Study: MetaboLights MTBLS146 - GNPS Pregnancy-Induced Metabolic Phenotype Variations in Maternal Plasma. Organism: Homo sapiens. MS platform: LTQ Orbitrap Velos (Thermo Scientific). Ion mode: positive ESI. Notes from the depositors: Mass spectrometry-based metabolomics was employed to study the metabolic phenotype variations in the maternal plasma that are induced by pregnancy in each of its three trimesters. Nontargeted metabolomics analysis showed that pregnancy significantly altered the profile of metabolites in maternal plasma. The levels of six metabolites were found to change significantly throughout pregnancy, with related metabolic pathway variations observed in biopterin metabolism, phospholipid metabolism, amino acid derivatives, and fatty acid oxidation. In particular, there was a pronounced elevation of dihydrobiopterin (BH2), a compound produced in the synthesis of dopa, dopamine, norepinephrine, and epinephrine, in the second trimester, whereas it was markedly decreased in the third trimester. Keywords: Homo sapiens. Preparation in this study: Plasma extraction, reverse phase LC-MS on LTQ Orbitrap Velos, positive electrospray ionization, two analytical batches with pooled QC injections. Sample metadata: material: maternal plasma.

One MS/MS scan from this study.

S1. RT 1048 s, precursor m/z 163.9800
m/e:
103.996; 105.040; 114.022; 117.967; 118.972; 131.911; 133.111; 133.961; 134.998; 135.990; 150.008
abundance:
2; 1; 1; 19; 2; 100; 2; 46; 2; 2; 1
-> Reads as inorganic or metal-containing ion. (p = 0.80)
